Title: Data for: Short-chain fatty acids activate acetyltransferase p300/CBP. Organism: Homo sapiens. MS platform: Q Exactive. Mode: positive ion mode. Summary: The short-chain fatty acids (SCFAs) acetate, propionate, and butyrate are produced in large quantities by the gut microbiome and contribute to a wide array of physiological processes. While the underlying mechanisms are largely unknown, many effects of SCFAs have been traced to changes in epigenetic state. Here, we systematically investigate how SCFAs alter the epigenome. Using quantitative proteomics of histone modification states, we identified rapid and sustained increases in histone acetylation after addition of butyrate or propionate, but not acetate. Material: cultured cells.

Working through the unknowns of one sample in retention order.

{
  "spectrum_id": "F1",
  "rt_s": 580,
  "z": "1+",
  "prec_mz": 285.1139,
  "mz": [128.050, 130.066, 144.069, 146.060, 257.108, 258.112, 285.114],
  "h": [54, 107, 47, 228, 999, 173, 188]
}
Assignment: Ion formula probably C18H13N4+.

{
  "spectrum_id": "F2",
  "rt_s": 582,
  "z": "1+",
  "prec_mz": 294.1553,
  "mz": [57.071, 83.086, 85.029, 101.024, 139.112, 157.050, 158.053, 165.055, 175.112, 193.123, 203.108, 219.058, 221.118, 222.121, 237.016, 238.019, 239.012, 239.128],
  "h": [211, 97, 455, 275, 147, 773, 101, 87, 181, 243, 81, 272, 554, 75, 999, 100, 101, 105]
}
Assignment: Ion C12H24NO7+, likely [M+NH4]+ of C12H20O7; structure open. Much of the strong signal is not assigned to this ion.

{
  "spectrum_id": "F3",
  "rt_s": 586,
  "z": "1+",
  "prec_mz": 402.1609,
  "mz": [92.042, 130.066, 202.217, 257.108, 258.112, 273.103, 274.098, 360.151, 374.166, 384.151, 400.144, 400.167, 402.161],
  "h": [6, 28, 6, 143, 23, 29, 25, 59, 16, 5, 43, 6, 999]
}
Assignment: Losses from the precursor: CO to 374.166, C2H2O to 360.151. By mass alone: 130.066 C9H8N+. Formula: undetermined. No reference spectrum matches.

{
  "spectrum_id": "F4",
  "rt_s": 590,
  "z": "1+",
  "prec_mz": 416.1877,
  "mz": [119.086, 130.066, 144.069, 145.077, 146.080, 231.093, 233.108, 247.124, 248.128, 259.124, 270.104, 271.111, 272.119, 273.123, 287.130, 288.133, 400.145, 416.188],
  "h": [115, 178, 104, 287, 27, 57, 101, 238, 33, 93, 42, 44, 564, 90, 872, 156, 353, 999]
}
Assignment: By mass alone: 145.077 C9H9N2+, 130.066 C9H8N+, 119.086 C9H11+. Formula: undetermined. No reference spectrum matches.

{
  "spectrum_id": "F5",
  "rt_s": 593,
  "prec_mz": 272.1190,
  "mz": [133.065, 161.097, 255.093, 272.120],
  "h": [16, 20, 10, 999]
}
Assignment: Ion formula C18H14N3+; adduct and structure open. A better scan would help confirm this.

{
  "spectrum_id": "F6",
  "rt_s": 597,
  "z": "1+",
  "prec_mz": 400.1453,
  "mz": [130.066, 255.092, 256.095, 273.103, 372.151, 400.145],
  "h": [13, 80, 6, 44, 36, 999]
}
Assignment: Losses from the precursor: CO to 372.151. By mass alone: 130.066 C9H8N+. Ranked ion formulas (unconfirmed): C27H18N3O+ 0.16. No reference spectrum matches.

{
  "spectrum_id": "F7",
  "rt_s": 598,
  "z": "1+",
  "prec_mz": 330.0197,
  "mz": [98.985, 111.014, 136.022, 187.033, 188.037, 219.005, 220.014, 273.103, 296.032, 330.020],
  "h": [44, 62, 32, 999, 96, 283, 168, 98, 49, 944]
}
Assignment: Ion formula probably C15H12N3S3+.
Peak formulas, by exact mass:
  187.033 = C10H7N2S+
  219.005 = C10H7N2S2+
  220.014 = C10H8N2S2+•
  296.032 = C15H10N3S2+ (loss of H2S)
  330.020 = C15H12N3S3+ precursor

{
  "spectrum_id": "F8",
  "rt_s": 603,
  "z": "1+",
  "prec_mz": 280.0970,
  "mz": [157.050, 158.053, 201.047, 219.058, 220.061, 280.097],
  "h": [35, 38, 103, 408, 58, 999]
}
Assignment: Ion formula probably C18H16OP+. What was isolated is the M+1 isotope of that ion.

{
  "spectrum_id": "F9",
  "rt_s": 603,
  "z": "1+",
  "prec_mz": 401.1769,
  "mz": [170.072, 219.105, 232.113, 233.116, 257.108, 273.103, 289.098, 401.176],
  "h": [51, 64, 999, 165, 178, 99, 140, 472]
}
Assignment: By mass alone: 170.072 C10H8N3+. Ranked ion formulas (unconfirmed): C19H25N6O2S+ 0.45. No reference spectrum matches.

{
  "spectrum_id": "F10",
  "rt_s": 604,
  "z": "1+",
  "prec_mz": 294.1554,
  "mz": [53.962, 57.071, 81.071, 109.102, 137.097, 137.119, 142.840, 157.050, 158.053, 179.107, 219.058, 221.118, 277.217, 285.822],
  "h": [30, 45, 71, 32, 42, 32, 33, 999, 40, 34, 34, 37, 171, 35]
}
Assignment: Likely Triethyl citrate, CCOC(=O)CC(O)(CC(=O)OCC)C(=O)OCC (C12H20O7, [M+NH4]+). Class: Carboxylic acids and derivatives.
Peak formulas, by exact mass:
  57.071 = C4H9+
  81.071 = C6H9+
  137.097 = C9H13O+
  157.050 = C7H9O4+
Structure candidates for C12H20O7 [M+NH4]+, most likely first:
  0.90 Triethyl citrate, CCOC(=O)CC(O)(CC(=O)OCC)C(=O)OCC
  0.10 other

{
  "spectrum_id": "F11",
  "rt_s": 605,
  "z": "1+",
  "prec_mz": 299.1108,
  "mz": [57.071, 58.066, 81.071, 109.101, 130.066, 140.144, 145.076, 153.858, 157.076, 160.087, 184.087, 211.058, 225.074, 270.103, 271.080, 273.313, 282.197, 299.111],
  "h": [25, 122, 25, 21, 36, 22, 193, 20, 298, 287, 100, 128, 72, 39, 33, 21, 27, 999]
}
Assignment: Ion formula probably C12H20NaO7+.

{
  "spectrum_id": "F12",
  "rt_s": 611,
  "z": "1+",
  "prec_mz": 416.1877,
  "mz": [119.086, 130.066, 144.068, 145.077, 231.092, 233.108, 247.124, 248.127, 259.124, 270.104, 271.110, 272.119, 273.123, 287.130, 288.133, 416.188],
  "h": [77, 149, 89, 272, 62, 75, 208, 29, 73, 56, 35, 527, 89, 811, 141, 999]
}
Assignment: By mass alone: 145.077 C9H9N2+, 130.066 C9H8N+, 119.086 C9H11+. Formula: undetermined. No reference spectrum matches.

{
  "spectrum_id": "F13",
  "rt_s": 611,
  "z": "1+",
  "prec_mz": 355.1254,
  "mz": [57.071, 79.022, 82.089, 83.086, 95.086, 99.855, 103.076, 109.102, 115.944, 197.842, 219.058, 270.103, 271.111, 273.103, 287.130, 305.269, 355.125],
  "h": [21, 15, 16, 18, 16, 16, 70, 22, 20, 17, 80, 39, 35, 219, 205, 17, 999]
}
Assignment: By mass alone: 109.102 C8H13+, 103.076 C5H11O2+, 95.086 C7H11+. Formula: undetermined. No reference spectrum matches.

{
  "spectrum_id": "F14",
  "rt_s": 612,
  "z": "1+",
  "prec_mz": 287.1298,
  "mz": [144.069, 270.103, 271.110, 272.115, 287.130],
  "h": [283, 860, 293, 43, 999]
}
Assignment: Ion formula probably C18H15N4+.
Peak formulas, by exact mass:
  144.069 = C9H8N2+•
  270.103 = C18H12N3+ (loss of NH3)
  287.130 = C18H15N4+ precursor
Structure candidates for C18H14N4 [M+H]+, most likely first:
  0.11 Nc1ccc(-c2ccc(N)c3cccnc23)c2ncccc12 (in silico)
  0.89 other

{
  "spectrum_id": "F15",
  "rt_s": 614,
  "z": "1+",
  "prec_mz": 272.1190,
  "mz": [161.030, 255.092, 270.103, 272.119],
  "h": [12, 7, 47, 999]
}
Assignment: Ion C18H14N3+, likely [M+H]+ of C18H13N3; structure open.
